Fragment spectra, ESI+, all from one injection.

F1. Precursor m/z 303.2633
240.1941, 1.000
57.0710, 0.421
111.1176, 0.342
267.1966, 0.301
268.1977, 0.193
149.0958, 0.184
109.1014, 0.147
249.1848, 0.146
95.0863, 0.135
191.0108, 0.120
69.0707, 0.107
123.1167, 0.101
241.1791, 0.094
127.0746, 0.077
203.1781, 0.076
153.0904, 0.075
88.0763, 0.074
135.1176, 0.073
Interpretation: Small ions: 111.1176 C8H15+, 95.0863 C7H11+, 88.0763 C4H10NO+. Eluted at 823 s. Energy setting: 30.

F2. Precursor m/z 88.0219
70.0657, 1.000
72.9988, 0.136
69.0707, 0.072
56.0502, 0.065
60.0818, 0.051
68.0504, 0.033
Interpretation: Small ions: 56.0502 C3H6N+. Eluted at 824 s. Energy setting: 30.

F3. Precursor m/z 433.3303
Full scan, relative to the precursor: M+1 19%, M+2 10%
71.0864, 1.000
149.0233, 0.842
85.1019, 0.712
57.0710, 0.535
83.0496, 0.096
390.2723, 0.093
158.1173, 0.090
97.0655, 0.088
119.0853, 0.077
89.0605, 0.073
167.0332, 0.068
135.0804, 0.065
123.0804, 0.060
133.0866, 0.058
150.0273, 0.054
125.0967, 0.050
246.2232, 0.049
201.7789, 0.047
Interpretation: C27H45O4+; most likely C27H44O4 as [M+H]+. No structure assigned. Eluted at 824 s. Energy setting: 30.
Possible structures for C27H44O4 [M+H]+ (probability): 14% CC(C)CCCCCCCOC(=O)c1ccccc1C(=O)OCCCCCCC(C)C; 9% 2-O-decyl 1-O-nonyl benzene-1,2-dicarboxylate, CCCCCCCCCCOC(=O)c1ccccc1C(=O)OCCCCCCCCC; 77% not listed
Fragment ions: 149.0233 C8H5O3+; 135.0804 C9H11O+; 125.0967 C8H13O+; 123.0804 C8H11O+; 119.0853 C9H11+; 97.0655 C6H9O+; 85.1019 C6H13+; 83.0496 C5H7O+; 71.0864 C5H11+; 57.0710 C4H9+

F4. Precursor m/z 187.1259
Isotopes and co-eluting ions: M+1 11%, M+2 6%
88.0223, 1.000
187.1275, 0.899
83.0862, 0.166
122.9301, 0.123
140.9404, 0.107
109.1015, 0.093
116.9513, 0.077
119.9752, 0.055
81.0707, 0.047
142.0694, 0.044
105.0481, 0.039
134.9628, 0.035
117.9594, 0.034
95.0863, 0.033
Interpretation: [M+H]+ of C9H18N2S; best candidate, uncertain: 3-cyclohexyl-1,1-dimethylthiourea, CN(C)C(=S)NC1CCCCC1. Eluted at 825 s. Energy setting: 30.
Possible structures for C9H18N2S [M+H]+ (probability): 61% 3-cyclohexyl-1,1-dimethylthiourea, CN(C)C(=S)NC1CCCCC1; 39% not listed
Fragment ions: 187.1275 C9H19N2S+ precursor; 142.0694 C7H12NS+ (loss of C2H7N); 109.1015 C8H13+ (loss of CH6N2S); 88.0223 C3H6NS+ (loss of C6H13N); 83.0862 C6H11+; 81.0707 C6H9+

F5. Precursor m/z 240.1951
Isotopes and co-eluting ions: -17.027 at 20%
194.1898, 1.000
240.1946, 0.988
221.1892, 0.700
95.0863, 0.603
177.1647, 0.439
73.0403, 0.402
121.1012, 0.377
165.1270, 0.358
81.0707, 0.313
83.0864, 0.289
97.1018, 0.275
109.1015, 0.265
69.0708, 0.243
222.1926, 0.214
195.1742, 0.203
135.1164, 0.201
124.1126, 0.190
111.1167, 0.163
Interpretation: Losses from the precursor: CH3NO to 195.1742, CH2O2 to 194.1898. Small ions: 124.1126 C8H14N+, 121.1012 C9H13+, 109.1015 C8H13+, 97.1018 C7H13+, 95.0863 C7H11+, 83.0864 C6H11+. Eluted at 825 s. Energy setting: 30.

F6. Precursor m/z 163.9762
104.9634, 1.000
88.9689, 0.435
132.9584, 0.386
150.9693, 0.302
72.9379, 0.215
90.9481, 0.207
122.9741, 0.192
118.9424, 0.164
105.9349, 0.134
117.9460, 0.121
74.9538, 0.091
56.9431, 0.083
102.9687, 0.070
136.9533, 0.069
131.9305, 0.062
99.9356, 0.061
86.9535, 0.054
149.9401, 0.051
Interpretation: Reads as inorganic or metal-containing ion. Eluted at 825 s. Energy setting: 30.

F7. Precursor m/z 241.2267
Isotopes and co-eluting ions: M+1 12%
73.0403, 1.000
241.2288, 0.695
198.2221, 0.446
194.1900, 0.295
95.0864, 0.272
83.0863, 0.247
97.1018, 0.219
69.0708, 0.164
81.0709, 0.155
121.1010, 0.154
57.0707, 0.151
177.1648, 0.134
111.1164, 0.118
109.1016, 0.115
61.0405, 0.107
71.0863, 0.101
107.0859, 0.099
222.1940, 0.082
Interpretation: Ion formula probably C14H29N2O+. Eluted at 826 s. Energy setting: 30.
Fragment ions: 241.2288 C14H29N2O+ precursor; 198.2221 C13H28N+ (loss of HNCO); 177.1648 C13H21+ (loss of CH8N2O); 121.1010 C9H13+; 111.1164 C8H15+; 109.1016 C8H13+; 107.0859 C8H11+; 97.1018 C7H13+; 95.0864 C7H11+; 83.0863 C6H11+; 81.0709 C6H9+; 73.0403 C2H5N2O+; 71.0863 C5H11+; 69.0708 C5H9+; 57.0707 C4H9+

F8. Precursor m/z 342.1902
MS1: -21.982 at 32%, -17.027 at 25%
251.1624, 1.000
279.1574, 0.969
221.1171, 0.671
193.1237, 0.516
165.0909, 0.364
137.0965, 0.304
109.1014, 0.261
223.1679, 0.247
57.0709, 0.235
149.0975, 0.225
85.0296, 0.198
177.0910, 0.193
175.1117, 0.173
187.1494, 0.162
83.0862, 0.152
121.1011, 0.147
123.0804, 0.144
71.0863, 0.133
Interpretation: Ion formula probably C17H28NO6+. This scan alone may not settle the call. Eluted at 826 s. Energy setting: 30.
Fragment ions: 221.1171 C13H17O3+; 193.1237 C12H17O2+; 187.1494 C14H19+; 177.0910 C11H13O2+; 175.1117 C12H15O+; 165.0909 C10H13O2+; 149.0975 C10H13O+; 137.0965 C9H13O+; 123.0804 C8H11O+; 121.1011 C9H13+; 109.1014 C8H13+; 85.0296 C4H5O2+; 83.0862 C6H11+; 71.0863 C5H11+; 57.0709 C4H9+

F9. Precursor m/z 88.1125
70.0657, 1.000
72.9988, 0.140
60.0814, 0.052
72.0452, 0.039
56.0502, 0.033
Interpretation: Small ions: 60.0814 C3H10N+. Eluted at 826 s. Energy setting: 30.

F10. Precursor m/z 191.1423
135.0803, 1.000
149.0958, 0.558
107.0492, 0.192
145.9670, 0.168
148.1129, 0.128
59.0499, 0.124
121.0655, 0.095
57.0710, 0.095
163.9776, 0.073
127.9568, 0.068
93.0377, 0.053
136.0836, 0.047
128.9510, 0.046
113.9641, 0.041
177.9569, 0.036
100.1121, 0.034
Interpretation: C13H19O+; most likely C13H18O as [M+H]+. No structure assigned. Eluted at 826 s. Energy setting: 30.
Fragment ions: 149.0958 C10H13O+ (loss of C3H6); 135.0803 C9H11O+ (loss of C4H8); 121.0655 C8H9O+ (loss of C5H10); 107.0492 C7H7O+ (loss of C6H12); 59.0499 C3H7O+; 57.0710 C4H9+

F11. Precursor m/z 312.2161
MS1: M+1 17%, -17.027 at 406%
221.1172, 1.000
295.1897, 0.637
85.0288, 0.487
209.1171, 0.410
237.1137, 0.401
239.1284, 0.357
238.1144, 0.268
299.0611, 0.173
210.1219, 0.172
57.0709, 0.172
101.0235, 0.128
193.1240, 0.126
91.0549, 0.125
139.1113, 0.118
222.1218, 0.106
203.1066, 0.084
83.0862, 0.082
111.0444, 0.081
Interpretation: C17H30NO4+; most likely C17H26O4 as [M+NH4]+. No structure assigned. Eluted at 828 s. Energy setting: 30.

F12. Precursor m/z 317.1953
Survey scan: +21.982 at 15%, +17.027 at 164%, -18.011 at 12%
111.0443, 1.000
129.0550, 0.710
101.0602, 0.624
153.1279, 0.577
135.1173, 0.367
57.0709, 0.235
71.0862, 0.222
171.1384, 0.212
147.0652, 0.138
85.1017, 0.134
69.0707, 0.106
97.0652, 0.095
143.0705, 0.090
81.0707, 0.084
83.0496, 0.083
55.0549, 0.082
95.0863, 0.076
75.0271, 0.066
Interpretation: C16H29O6+; most likely C16H28O6 as [M+H]+. No structure assigned. Eluted at 828 s. Energy setting: 30.
Fragment ions: 171.1384 C10H19O2+; 153.1279 C10H17O+; 147.0652 C6H11O4+; 143.0705 C7H11O3+; 135.1173 C10H15+; 129.0550 C6H9O3+; 111.0443 C6H7O2+; 101.0602 C5H9O2+; 97.0652 C6H9O+; 95.0863 C7H11+; 85.1017 C6H13+; 83.0496 C5H7O+; 81.0707 C6H9+; 71.0862 C5H11+; 69.0707 C5H9+; 57.0709 C4H9+; 55.0549 C4H7+

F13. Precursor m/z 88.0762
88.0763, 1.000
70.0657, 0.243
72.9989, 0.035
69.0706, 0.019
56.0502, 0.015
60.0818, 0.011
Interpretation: The ion is C4H10NO+. Eluted at 828 s. Energy setting: 30.
Possible structures (probability): 28% Diethanolamine, OCCNCCO as [M+H-H2O]+; 5% 1,2-dimethylaziridin-2-ol, CN1CC1(C)O as [M+H]+; 4% 2-(1-Aziridinyl)ethanol, OCCN1CC1 as [M+H]+; 63% not listed
Fragment ions: 88.0763 C4H10NO+ precursor; 70.0657 C4H8N+ (loss of H2O); 60.0818 C3H10N+ (loss of CO); 56.0502 C3H6N+ (loss of CH4O)

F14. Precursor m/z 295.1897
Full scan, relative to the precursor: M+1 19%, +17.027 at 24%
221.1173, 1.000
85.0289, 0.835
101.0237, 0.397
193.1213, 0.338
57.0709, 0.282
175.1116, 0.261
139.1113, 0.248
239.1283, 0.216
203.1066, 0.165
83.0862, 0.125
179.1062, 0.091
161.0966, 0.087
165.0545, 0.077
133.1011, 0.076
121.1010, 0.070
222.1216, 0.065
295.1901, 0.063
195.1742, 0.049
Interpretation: C17H27O4+; most likely C17H26O4 as [M+H]+. No structure assigned. Eluted at 828 s. Energy setting: 30.
Fragment ions: 295.1901 C17H27O4+ precursor; 239.1283 C13H19O4+ (loss of C4H8); 221.1173 C13H17O3+ (loss of C4H10O); 195.1742 C13H23O+; 175.1116 C12H15O+; 165.0545 C9H9O3+; 161.0966 C11H13O+; 139.1113 C9H15O+; 133.1011 C10H13+; 121.1010 C9H13+; 101.0237 C4H5O3+; 85.0289 C4H5O2+; 83.0862 C6H11+; 57.0709 C4H9+

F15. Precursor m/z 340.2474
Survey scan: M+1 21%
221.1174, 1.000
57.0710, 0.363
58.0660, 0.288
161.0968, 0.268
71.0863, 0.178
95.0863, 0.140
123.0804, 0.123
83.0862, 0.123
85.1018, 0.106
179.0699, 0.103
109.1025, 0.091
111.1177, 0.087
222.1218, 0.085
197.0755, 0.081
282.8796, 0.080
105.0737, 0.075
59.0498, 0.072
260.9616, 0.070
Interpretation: The ion is C19H34NO4+. Eluted at 829 s. Energy setting: 30.
Fragment ions: 161.0968 C11H13O+; 123.0804 C8H11O+; 111.1177 C8H15+; 109.1025 C8H13+; 95.0863 C7H11+; 85.1018 C6H13+; 83.0862 C6H11+; 71.0863 C5H11+; 59.0498 C3H7O+; 57.0710 C4H9+

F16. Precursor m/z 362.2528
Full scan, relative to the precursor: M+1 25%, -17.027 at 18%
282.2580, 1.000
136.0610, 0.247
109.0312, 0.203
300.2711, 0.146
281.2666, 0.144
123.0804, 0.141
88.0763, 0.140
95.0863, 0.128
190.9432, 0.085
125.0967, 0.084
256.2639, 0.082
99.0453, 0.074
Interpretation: Ion formula probably C18H36NO6+. This scan alone may not settle the call. Eluted at 829 s. Energy setting: 30.

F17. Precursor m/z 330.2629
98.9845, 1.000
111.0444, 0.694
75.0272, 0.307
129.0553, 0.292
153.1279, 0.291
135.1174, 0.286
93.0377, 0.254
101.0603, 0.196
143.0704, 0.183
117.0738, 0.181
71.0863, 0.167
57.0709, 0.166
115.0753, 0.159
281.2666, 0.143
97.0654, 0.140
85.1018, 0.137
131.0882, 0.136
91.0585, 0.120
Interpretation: C18H36NO4+; most likely C18H32O4 as [M+NH4]+. No structure assigned. Eluted at 830 s. Energy setting: 30.
Fragment ions: 153.1279 C10H17O+; 143.0704 C7H11O3+; 135.1174 C10H15+; 129.0553 C6H9O3+; 115.0753 C6H11O2+; 111.0444 C6H7O2+; 101.0603 C5H9O2+; 97.0654 C6H9O+; 85.1018 C6H13+; 71.0863 C5H11+; 57.0709 C4H9+

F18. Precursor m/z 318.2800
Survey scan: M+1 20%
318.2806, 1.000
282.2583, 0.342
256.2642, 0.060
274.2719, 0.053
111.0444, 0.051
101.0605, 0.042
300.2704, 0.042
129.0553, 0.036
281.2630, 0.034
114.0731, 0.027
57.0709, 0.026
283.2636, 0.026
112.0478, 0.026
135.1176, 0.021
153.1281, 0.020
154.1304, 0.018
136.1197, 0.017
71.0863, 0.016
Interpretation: Losses from the precursor: H2O to 300.2704. Small ions: 153.1281 C10H17O+, 135.1176 C10H15+, 111.0444 C6H7O2+, 101.0605 C5H9O2+. Eluted at 830 s. Energy setting: 30.

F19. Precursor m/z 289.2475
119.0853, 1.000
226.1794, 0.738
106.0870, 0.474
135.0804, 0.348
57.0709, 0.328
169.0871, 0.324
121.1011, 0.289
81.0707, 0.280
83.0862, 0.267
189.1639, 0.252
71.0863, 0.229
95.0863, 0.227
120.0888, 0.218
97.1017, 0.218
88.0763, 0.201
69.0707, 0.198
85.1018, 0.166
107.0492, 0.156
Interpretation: Small ions: 106.0870 C4H12NO2+, 97.1017 C7H13+, 88.0763 C4H10NO+, 85.1018 C6H13+, 83.0862 C6H11+, 71.0863 C5H11+. Eluted at 831 s. Energy setting: 30.

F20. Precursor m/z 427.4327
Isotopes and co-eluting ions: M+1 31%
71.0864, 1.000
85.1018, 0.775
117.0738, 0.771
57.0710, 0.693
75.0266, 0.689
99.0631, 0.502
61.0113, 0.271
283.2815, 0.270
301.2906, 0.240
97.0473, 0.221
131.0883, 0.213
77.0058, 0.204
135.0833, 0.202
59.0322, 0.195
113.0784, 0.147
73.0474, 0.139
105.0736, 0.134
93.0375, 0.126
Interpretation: Small ions: 85.1018 C6H13+. Eluted at 831 s. Energy setting: 30.

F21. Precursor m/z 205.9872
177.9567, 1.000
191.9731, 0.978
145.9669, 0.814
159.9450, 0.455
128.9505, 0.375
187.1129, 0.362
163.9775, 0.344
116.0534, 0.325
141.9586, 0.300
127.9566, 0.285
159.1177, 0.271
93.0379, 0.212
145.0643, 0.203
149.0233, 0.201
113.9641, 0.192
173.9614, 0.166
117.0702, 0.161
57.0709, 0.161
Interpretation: Reads as inorganic or metal-containing ion. Eluted at 832 s. Energy setting: 30.

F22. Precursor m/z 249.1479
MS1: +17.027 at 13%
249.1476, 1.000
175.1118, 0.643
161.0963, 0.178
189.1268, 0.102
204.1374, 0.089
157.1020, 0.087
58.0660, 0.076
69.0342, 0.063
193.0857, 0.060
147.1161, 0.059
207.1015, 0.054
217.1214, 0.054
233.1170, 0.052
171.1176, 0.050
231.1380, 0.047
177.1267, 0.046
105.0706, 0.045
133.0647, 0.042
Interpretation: Small ions: 171.1176 C13H15+, 161.0963 C11H13O+, 157.1020 C12H13+, 105.0706 C8H9+, 69.0342 C4H5O+. Eluted at 832 s. Energy setting: 30.

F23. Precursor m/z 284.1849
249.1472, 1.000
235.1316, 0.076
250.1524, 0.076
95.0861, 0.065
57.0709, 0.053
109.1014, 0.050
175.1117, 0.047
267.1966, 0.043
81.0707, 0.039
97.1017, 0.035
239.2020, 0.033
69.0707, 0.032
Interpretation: C15H26NO4+; most likely C15H22O4 as [M+NH4]+. No structure assigned. Eluted at 832 s. Energy setting: 30.

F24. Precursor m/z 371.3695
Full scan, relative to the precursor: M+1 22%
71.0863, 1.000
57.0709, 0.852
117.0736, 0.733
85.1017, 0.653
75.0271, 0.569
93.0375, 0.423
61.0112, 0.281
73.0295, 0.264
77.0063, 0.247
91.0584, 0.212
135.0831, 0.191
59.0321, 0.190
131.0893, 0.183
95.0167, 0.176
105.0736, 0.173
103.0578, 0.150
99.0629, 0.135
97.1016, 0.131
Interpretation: Small ions: 97.1016 C7H13+, 85.1017 C6H13+, 71.0863 C5H11+. Eluted at 833 s. Energy setting: 30.

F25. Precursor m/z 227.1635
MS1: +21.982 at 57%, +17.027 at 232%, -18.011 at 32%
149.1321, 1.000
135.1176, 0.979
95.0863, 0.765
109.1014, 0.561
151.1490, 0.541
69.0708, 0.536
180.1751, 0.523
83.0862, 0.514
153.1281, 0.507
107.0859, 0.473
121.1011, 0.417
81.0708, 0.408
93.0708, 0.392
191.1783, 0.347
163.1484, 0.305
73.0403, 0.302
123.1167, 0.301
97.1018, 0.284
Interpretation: C13H23O3+; most likely C13H22O3 as [M+H]+. No structure assigned. Eluted at 833 s. Energy setting: 30.
Possible structures for C13H22O3 [M+H]+ (probability): 42% Methyl dihydrojasmonate, CCCCCC1C(=O)CCC1CC(=O)OC; 58% not listed
Fragment ions: 163.1484 C12H19+ (loss of CH2O2 + H2O); 153.1281 C10H17O+ (loss of C3H6O2); 151.1490 C11H19+ (loss of C2H4O3); 149.1321 C11H17+ (loss of C2H6O3); 135.1176 C10H15+ (loss of C3H8O3); 123.1167 C9H15+; 121.1011 C9H13+; 109.1014 C8H13+; 107.0859 C8H11+; 97.1018 C7H13+; 95.0863 C7H11+; 93.0708 C7H9+; 83.0862 C6H11+; 81.0708 C6H9+; 69.0708 C5H9+

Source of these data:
Species: Homo sapiens
Mass spectrometer: Agilent 6545 QTOF
Preparation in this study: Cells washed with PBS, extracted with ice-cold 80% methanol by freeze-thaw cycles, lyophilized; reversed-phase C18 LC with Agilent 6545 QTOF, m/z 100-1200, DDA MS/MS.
Run details: genotype: control (empty vector); material: breast cancer cells; strain: MDA-MB-231; extract: 80% methanol; chromatography: Reversed phase; Agilent InfityLab Poroshell 120 SB-C18 (100 x 2.1mm, 2.7um)
Dataset: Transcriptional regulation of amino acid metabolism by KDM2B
